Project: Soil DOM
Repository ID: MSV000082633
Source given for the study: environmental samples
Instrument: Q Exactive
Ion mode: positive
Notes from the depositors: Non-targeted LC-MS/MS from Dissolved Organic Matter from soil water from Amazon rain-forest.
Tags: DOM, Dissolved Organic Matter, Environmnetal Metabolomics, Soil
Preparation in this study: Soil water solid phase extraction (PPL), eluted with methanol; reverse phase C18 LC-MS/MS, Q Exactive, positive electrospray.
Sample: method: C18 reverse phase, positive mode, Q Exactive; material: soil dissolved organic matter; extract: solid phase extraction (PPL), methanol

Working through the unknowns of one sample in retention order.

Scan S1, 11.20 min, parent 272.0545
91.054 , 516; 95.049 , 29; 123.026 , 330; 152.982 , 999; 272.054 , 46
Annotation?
Formula candidates: C15H14NS2+ 0.87. If right, neutral C15H13NS2, [M+H]+. Under C15H14NS2+: assigned ions: 152.982 C7H5S2+, 123.026 C7H7S+, 91.054 C7H7+.

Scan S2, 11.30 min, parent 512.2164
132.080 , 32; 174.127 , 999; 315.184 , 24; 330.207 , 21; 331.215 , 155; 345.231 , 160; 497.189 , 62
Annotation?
By mass alone: 174.127 C12H16N+. Formula candidates: C30H30N3O5+ 0.09.

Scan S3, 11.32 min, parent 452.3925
83.085 , 47 = C6H11+; 85.101 , 146 = C6H13+; 89.059 , 999; 97.101 , 47 = C7H13+; 107.070 , 26; 111.117 , 30; 133.085 , 576; 151.096 , 52 = C6H15O4+; 167.993 , 34; 177.111 , 101; 195.122 , 31; 239.148 , 199 = C10H23O6+; 285.278 , 48; 435.366 , 266 = C24H51O6+
What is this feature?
Likely CCCCCCCCCCCCCCOCCOCCOCCOCCOCCO or a close isomer (C24H50O6, [M+NH4]+). Likely class: Organooxygen compounds. Estimated probability 0.73.
Candidates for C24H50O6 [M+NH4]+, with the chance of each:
- CCCCCCCCCCCCCCOCCOCCOCCOCCOCCO: 0.73
- none of these: 0.27

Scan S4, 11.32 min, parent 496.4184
81.070 , 36; 85.101 , 143 = C6H13+; 87.043 , 50 = C4H7O2+; 89.059 , 999; 91.054 , 133 = C7H7+; 95.085 , 99 = C7H11+; 97.100 , 116 = C7H13+; 109.101 , 58 = C8H13+; 111.116 , 39; 117.091 , 41 = C6H13O2+; 133.085 , 492; 177.111 , 183; 283.174 , 115 = C12H27O7+; 285.277 , 44; 361.027 , 36; 389.302 , 107; 397.307 , 139; 429.333 , 319; 431.083 , 32; 447.346 , 148; 478.281 , 35; 479.391 , 168 = C26H55O7+
Which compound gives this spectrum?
Tentatively 3,6,9,12,15,18-Hexaoxadotriacontan-1-ol, CCCCCCCCCCCCCCOCCOCCOCCOCCOCCOCCO or a related isomer (C26H54O7, [M+NH4]+). Likely class: Organooxygen compounds. Estimated probability 0.56.
Candidates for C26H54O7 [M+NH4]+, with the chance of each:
- 3,6,9,12,15,18-Hexaoxadotriacontan-1-ol, CCCCCCCCCCCCCCOCCOCCOCCOCCOCCOCCO: 0.56
- none of these: 0.44

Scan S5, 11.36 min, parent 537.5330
281.294 , 301 = C18H37N2+; 282.278 , 999 = C18H36NO+; 299.304 , 213 = C18H39N2O+; 537.533 , 73 = precursor
What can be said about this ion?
Likely N-[2-(hexadecanoylamino)ethyl]hexadecanamide, CCCCCCCCCCCCCCCC(=O)NCCNC(=O)CCCCCCCCCCCCCCC or a close isomer (C34H68N2O2, [M+H]+). Likely class: Fatty Acyls. Estimated probability 0.73.
Candidates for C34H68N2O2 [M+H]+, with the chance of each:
- N-[2-(hexadecanoylamino)ethyl]hexadecanamide, CCCCCCCCCCCCCCCC(=O)NCCNC(=O)CCCCCCCCCCCCCCC: 0.73
- 2-hexyl-N-[2-(2-hexyldecanoylamino)ethyl]decanamide, CCCCCCCCC(CCCCCC)C(=O)NCCNC(=O)C(CCCCCC)CCCCCCCC: 0.04
- none of these: 0.23

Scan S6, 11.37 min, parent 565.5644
91.054 , 29; 281.294 , 299 = C18H37N2+; 282.278 , 999 = C18H36NO+; 299.304 , 200 = C18H39N2O+; 309.325 , 271 = C20H41N2+; 310.309 , 919 = C20H40NO+; 327.335 , 188 = C20H43N2O+; 565.562 , 103 = precursor
Best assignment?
Likely N-[2-(hexadecanoylamino)ethyl]octadecanamide, CCCCCCCCCCCCCCCCCC(=O)NCCNC(=O)CCCCCCCCCCCCCCC or a close isomer (C36H72N2O2, [M+H]+). Likely class: Fatty Acyls. Estimated probability 0.73.
Candidates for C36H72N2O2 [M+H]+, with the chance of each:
- N-[2-(hexadecanoylamino)ethyl]octadecanamide, CCCCCCCCCCCCCCCCCC(=O)NCCNC(=O)CCCCCCCCCCCCCCC: 0.73
- none of these: 0.27

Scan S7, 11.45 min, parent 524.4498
83.085 , 33; 85.101 , 32; 89.059 , 999; 97.101 , 72 = C7H13+; 109.101 , 20; 133.085 , 794; 151.096 , 67 = C6H15O4+; 157.086 , 26; 177.111 , 137; 195.121 , 28; 239.148 , 904 = C10H23O6+; 283.172 , 33; 479.392 , 25
Which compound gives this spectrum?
Ion C28H62NO7+, likely [M+NH4]+ of C28H58O7; structure open. Estimated probability 0.78.
Candidates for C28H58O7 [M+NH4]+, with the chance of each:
- CCCCCCCCCCCCCCCCOCCOCCOCCOCCOCCOCCO: 0.24
- CCCCCCCCCCCCCCCCC(O)COCCOCCOCCOCCOCCO (in silico): 0.03
- none of these: 0.73

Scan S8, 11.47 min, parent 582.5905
281.294 , 365 = C18H37N2+; 282.278 , 999 = C18H36NO+; 299.304 , 256 = C18H39N2O+; 537.533 , 224 = C34H69N2O2+
What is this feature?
Tentatively N-[2-(hexadecanoylamino)ethyl]octadecanamide, CCCCCCCCCCCCCCCCCC(=O)NCCNC(=O)CCCCCCCCCCCCCCC or a related isomer (C36H72N2O2, [M+NH4]+). Estimated probability 0.65.
Candidates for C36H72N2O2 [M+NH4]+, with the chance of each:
- N-[2-(hexadecanoylamino)ethyl]octadecanamide, CCCCCCCCCCCCCCCCCC(=O)NCCNC(=O)CCCCCCCCCCCCCCC: 0.65
- none of these: 0.35
